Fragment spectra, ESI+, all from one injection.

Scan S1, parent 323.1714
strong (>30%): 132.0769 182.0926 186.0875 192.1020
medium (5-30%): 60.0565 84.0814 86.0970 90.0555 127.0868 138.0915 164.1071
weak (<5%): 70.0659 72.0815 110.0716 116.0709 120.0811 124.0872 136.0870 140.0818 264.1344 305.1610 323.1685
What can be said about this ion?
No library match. Candidate ion formulas, none certain: C15H23N4O4+, score 0.82. Top candidate: [M+H]+ of C15H22N4O4. Assuming C15H23N4O4+: main product ions: 192.1020 C11H14NO2+, 186.0875 C7H12N3O3+, 182.0926 C8H12N3O2+, 164.1071 C10H14NO+, 138.0915 C8H12NO+, 136.0870 C7H10N3+, 132.0769 C4H10N3O2+, 127.0868 C6H11N2O+, 90.0555 C3H8NO2+, 86.0970 C5H12N+, 84.0814 C5H10N+, 70.0659 C4H8N+. Elutes at 9.2 min.

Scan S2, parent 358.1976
strong (>30%): 86.0970 [C5H12N+] 116.0709 [C5H10NO2+]
medium (5-30%): 70.0659 [C4H8N+] 72.0816 [C4H10N+] 84.0814 [C5H10N+] 129.1025 [C6H13N2O+] 179.0704 [C10H11O3+] 201.1237 [C9H17N2O3+] 209.0808 [C11H13O4+] 229.1548 [C11H21N2O3+] 243.1342 [C11H19N2O4+]
weak (<5%): 84.0451 89.0603 102.0554 110.0717 [C5H8N3+] 114.0666 [C4H8N3O+] 120.0811 128.0709 130.0864 133.0861 150.0585 200.1398
Best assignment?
Ion C16H28N3O6+, likely [M+H]+ of C16H27N3O6; structure open. Class: Carboxylic acids and derivatives. Elutes at 9.2 min.
Candidates for C16H27N3O6 [M+H]+, with the chance of each: CCC(C)C(NC(=O)C(CO)NC(C)=O)C(=O)N1CCCC1C(=O)O (in silico) 12% | not listed 88%

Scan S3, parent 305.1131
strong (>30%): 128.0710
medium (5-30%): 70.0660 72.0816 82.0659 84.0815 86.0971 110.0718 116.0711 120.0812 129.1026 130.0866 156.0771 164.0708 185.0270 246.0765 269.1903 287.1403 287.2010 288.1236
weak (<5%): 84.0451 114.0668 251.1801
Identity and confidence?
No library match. Candidate ion formulas, none certain: C15H17N2O5+, score 0.38. Low-mass fragments fit 156.0771 C6H10N3O2+, 120.0812 C8H10N+, 116.0711 C5H10NO2+, 86.0971 C5H12N+, 84.0815 C5H10N+, 82.0659 C5H8N+, 72.0816 C4H10N+, 70.0660 C4H8N+. Elutes at 9.3 min.

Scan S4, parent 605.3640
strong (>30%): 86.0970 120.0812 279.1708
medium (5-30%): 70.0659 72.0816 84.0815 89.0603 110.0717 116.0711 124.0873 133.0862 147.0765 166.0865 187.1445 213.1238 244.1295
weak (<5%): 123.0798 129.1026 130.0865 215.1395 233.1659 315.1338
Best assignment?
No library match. No formula scored well. Low-mass fragments fit 147.0765 C5H11N2O3+, 124.0873 C6H10N3+, 120.0812 C8H10N+, 116.0711 C5H10NO2+, 89.0603 C4H9O2+, 86.0970 C5H12N+, 84.0815 C5H10N+, 72.0816 C4H10N+, 70.0659 C4H8N+. Elutes at 9.3 min.

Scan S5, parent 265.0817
strong (>30%): 221.0558 [C10H9N2O4+ (loss of C2H4O)] 247.0714 [C12H11N2O4+ (loss of H2O)] 265.0820 [C12H13N2O5+ (precursor)]
medium (5-30%): 177.0662 [C9H9N2O2+ (loss of C3H4O3)] 219.0768 [C11H11N2O3+ (loss of CH2O2)]
weak (<5%): 84.0814 129.1389 248.0750
Best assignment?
Ion C12H13N2O5+, likely [M+H]+ of C12H12N2O5; structure open. This scan alone may not settle the call. Elutes at 9.3 min.
Candidates for C12H12N2O5 [M+H]+, with the chance of each: temodox, Cc1c(C(=O)OCCO)[n+]([O-])c2ccccc2[n+]1[O-] 31% | not listed 69%

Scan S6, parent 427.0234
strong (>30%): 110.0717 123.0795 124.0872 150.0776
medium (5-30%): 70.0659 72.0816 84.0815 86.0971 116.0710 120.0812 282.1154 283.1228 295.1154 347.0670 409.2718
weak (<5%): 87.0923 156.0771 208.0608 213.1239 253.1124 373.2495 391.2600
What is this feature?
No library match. Candidate ion formulas, none certain: C11H17N4O8P2S+, score 0.09. Losses from the precursor: SO3 to 347.0670. Low-mass fragments fit 124.0872 C6H10N3+, 120.0812 C8H10N+, 116.0710 C5H10NO2+, 86.0971 C5H12N+, 84.0815 C5H10N+, 72.0816 C4H10N+, 70.0659 C4H8N+. Elutes at 9.3 min.

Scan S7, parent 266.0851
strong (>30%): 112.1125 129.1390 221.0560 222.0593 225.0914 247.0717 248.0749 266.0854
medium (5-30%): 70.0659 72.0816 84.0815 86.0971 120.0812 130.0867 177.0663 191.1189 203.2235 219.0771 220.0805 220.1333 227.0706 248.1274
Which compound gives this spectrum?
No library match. No formula scored well. Losses from the precursor: H2O to 248.0749. Low-mass fragments fit 120.0812 C8H10N+, 112.1125 C7H14N+, 86.0971 C5H12N+, 84.0815 C5H10N+, 72.0816 C4H10N+, 70.0659 C4H8N+. Elutes at 9.3 min.

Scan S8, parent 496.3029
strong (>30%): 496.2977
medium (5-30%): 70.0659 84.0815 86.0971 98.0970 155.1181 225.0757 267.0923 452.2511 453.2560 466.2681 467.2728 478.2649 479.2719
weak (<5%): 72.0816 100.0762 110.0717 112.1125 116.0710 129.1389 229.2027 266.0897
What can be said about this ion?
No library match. No formula scored well. Low-mass fragments fit 129.1389 C7H17N2+, 116.0710 C5H10NO2+, 112.1125 C7H14N+, 100.0762 C5H10NO+, 98.0970 C6H12N+, 86.0971 C5H12N+, 84.0815 C5H10N+, 72.0816 C4H10N+, 70.0659 C4H8N+. Elutes at 9.3 min.

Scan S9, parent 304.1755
strong (>30%): 118.0502 [C4H8NO3+] 172.0396
medium (5-30%): 70.0659 [C4H8N+] 72.0452 [C3H6NO+] 84.0815 [C5H10N+] 190.0503 215.0822
weak (<5%): 72.0816 [C4H10N+] 86.0971 110.0718 112.0874 116.0710 120.0812 144.0446 [C9H6NO+] 180.1023 181.1062 188.0707 189.0663 199.0507 258.1685 286.2380 287.0673
Annotation?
Ion formula probably C14H26NO6+. Elutes at 9.4 min.

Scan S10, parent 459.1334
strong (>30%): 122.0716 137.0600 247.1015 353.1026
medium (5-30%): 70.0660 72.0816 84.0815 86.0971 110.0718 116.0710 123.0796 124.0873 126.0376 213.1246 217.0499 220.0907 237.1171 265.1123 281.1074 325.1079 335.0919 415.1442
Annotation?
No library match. Candidate ion formulas, none certain: C21H23N4O6S+, score 0.21. Losses from the precursor: CO2 to 415.1442. Low-mass fragments fit 124.0873 C6H10N3+, 122.0716 C6H8N3+, 116.0710 C5H10NO2+, 86.0971 C5H12N+, 84.0815 C5H10N+, 72.0816 C4H10N+, 70.0660 C4H8N+. Elutes at 9.4 min.

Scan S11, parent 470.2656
strong (>30%): 70.0659 [C4H8N+] 72.0815 [C4H10N+] 84.0814 [C5H10N+] 86.0971 [C5H12N+] 147.0443 [C9H7O2+] 177.0549 [C10H9O3+] 204.1023 [C12H14NO2+] 206.1180 [C12H16NO2+] 236.1283 [C13H18NO3+] 324.2286 [C17H30N3O3+] 453.2392 [C26H33N2O5+ (loss of NH3)] 470.2659 [C26H36N3O5+ (precursor)]
medium (5-30%): 110.0717 [C5H8N3+] 116.0710 [C5H10NO2+] 130.0865 [C6H12NO2+] 156.0769 [C6H10N3O2+] 250.1442 [C14H20NO3+] 277.1915 [C16H25N2O2+] 294.2181 [C16H28N3O2+] 295.0942 307.2021 [C17H27N2O3+] 426.2407 [C24H32N3O4+ (loss of C2H4O)]
Which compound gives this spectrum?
Ion formula probably C26H36N3O5+. This scan alone may not settle the call. Elutes at 9.4 min.

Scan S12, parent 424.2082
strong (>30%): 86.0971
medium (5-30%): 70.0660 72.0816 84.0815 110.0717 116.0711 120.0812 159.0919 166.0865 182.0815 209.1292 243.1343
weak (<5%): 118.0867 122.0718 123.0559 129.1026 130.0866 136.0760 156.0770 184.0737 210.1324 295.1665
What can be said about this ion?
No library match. Candidate ion formulas, none certain: C20H30N3O7+, score 0.26. Low-mass fragments fit 159.0919 C10H11N2+, 120.0812 C8H10N+, 116.0711 C5H10NO2+, 86.0971 C5H12N+, 84.0815 C5H10N+, 72.0816 C4H10N+, 70.0660 C4H8N+. Elutes at 9.4 min.

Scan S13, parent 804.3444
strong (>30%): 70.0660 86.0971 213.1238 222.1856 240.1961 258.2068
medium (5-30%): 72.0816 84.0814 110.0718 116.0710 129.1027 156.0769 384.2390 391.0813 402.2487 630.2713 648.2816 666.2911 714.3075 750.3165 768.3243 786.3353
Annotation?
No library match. No formula scored well. Losses from the precursor: H2O to 786.3353, 2 H2O to 768.3243, 3 H2O to 750.3165. Low-mass fragments fit 156.0769 C6H10N3O2+, 116.0710 C5H10NO2+, 86.0971 C5H12N+, 84.0814 C5H10N+, 72.0816 C4H10N+, 70.0660 C4H8N+. Elutes at 9.4 min.

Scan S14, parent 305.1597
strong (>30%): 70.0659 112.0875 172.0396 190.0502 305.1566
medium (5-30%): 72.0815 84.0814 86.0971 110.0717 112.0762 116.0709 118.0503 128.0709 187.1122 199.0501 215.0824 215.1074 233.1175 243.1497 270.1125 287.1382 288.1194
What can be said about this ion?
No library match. No formula scored well. Low-mass fragments fit 118.0503 C4H8NO3+, 116.0709 C5H10NO2+, 86.0971 C5H12N+, 84.0814 C5H10N+, 72.0815 C4H10N+, 70.0659 C4H8N+. Elutes at 9.4 min.

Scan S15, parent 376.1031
strong (>30%): 70.0660 [C4H8N+] 84.0815 [C5H10N+] 86.0971 116.0710 [C5H10NO2+] 120.0812 [C8H10N+] 233.1653 295.0968 296.0925 [C17H14NO4+ (loss of CH4O4)] 312.1241 313.1073 330.1347 340.0825 [C18H14NO6+ (loss of 2 H2O)] 358.0928 [C18H16NO7+ (loss of H2O)] 376.1030 [C18H18NO8+ (precursor)]
medium (5-30%): 72.0816 [C4H10N+] 129.1026 130.0502 [C5H8NO3+] 133.0651 [C9H9O+] 188.0708 [C11H10NO2+] 219.0657 [C12H11O4+] 312.0874 [C17H14NO5+ (loss of CH2O2 + H2O)] 314.1033 [C17H16NO5+ (loss of CH2O3)]
Identity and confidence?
Ion formula probably C18H18NO8+. Elutes at 9.4 min.

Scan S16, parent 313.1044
strong (>30%): 176.0570 [C7H6N5O+ (*Cc1cnc2nc(N)nc(O)c2n1)] 210.0587 295.0953 [C14H11N6O2+ (loss of H2O)] 313.1071 [C14H13N6O3+ (precursor)]
medium (5-30%): 70.0659 [C4H8N+] 72.0816 84.0814 86.0971 108.0561 [C5H6N3+] 110.0718 [C5H8N3+] 116.0710 120.0448 [C7H6NO+] 120.0812 [C8H10N+] 192.0484 267.0810 269.1151 [C13H13N6O+ (loss of CO2)] 295.1281
weak (<5%): 130.0868 194.0676 [C7H8N5O2+] 211.0614 235.0718 295.1670
What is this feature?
Likely Pteroic acid, Nc1nc(O)c2nc(CNc3ccc(C(=O)O)cc3)cnc2n1 (C14H12N6O3, [M+H]+). Class: Pteridines and derivatives. Elutes at 9.4 min.
Candidates for C14H12N6O3 [M+H]+, with the chance of each: Pteroic acid, Nc1nc(O)c2nc(CNc3ccc(C(=O)O)cc3)cnc2n1 87% | not listed 13%

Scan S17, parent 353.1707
strong (>30%): 70.0660 [C4H8N+] 72.0816 [C4H10N+] 84.0451 [C4H6NO+] 84.0815 [C5H10N+] 86.0971 [C5H12N+] 110.0718 114.0667 116.0710 [C5H10NO2+] 120.0813 [C8H10N+] 130.0656 [C9H8N+] 132.1022 [C6H14NO2+] 142.0866 [C7H12NO2+] 150.0554 [C8H8NO2+] 152.0709 [C8H10NO2+] 170.0816 [C8H12NO3+] 194.0811 [C10H12NO3+] 225.0874 [C10H13N2O4+] 236.0381 281.1292 [C17H17N2O2+ (loss of H8O4)] 307.1658 [C16H23N2O4+ (loss of CH2O2)] 316.2276 317.2312
Identity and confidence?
Ion formula probably C17H25N2O6+. Elutes at 9.5 min.

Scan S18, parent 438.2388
strong (>30%): 155.1181 [C8H15N2O+] 350.1391 [C21H20NO4+ (loss of C4H12N2)] 438.2404 [C25H32N3O4+ (precursor)]
medium (5-30%): 70.0660 [C4H8N+] 72.0816 [C4H10N+] 84.0815 [C5H10N+] 86.0971 [C5H12N+] 110.0718 [C5H8N3+] 116.0710 [C5H10NO2+] 130.0866 [C6H12NO2+] 147.0443 [C9H7O2+] 156.0771 [C6H10N3O2+] 166.0616 [C7H8N3O2+] 172.1448 [C8H18N3O+] 204.1024 [C12H14NO2+] 292.2024 [C16H26N3O2+] 324.1601 [C20H22NO3+] 349.1567 [C21H21N2O3+ (loss of C4H11NO)] 367.1661 [C21H23N2O4+ (loss of C4H9N)] 421.2123 [C25H29N2O4+ (loss of NH3)]
weak (<5%): 120.0812 [C8H10N+] 275.1760 [C16H23N2O2+]
Which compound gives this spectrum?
Likely Lunarine, O=C1CCC23C=CC(=O)NCCCCNCCCNC(=O)C=Cc4ccc(c2c4)OC3C1 or a close isomer (C25H31N3O4, [M+H]+). Elutes at 9.5 min.
Candidates for C25H31N3O4 [M+H]+, with the chance of each: Lunarine, O=C1CCC23C=CC(=O)NCCCCNCCCNC(=O)C=Cc4ccc(c2c4)OC3C1 26% | O=C1CCC23C=CC(=O)NCCCNCCCCNC(=O)C=Cc4ccc(c2c4)OC3C1 3% | not listed 71%

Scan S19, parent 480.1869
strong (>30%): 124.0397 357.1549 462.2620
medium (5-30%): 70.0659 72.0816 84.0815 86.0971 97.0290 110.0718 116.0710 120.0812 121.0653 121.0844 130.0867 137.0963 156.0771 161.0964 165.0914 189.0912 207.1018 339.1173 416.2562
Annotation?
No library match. No formula scored well. Low-mass fragments fit 156.0771 C6H10N3O2+, 120.0812 C8H10N+, 116.0710 C5H10NO2+, 97.0290 C5H5O2+, 86.0971 C5H12N+, 84.0815 C5H10N+, 72.0816 C4H10N+, 70.0659 C4H8N+. Elutes at 9.5 min.

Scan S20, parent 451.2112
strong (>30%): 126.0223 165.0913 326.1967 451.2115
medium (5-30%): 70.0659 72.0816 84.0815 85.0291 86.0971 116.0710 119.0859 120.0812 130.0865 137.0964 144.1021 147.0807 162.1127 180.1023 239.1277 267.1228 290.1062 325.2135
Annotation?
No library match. Candidate ion formulas, none certain: C19H35N2O8S+, score 0.25. Low-mass fragments fit 120.0812 C8H10N+, 119.0859 C9H11+, 116.0710 C5H10NO2+, 86.0971 C5H12N+, 85.0291 C4H5O2+, 84.0815 C5H10N+, 72.0816 C4H10N+, 70.0659 C4H8N+. Elutes at 9.5 min.

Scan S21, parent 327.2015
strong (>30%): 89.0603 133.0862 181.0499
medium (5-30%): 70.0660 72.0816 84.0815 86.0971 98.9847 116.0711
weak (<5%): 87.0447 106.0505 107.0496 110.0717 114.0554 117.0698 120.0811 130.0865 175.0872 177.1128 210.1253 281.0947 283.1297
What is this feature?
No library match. No formula scored well. Low-mass fragments fit 116.0711 C5H10NO2+, 89.0603 C4H9O2+, 86.0971 C5H12N+, 84.0815 C5H10N+, 72.0816 C4H10N+, 70.0660 C4H8N+. Elutes at 9.5 min.

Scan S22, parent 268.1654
strong (>30%): 132.0771 [C4H10N3O2+]
medium (5-30%): 69.0707 [C5H9+] 70.0660 [C4H8N+] 84.0815 [C5H10N+] 90.0557 [C3H8NO2+] 137.0963 [C9H13O+] 232.1339 268.1665 [C13H22N3O3+ (precursor)]
weak (<5%): 72.0816 86.0972 110.0719 114.0667 116.0710 120.0815 126.0919 130.0869 250.1072 250.1463
Identity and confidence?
Ion C13H22N3O3+, likely [M+H]+ of C13H21N3O3; structure open. Elutes at 9.5 min.

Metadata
Organism or sample type: Mus musculus
MS platform: Q-Exactive
Study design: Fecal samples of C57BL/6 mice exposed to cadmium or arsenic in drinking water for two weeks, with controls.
Material: feces
Method: nanoLC Q-Exactive positive DDA
Medium: drinking water
Time: 2 weeks exposure
Strain: C57BL/6
Study: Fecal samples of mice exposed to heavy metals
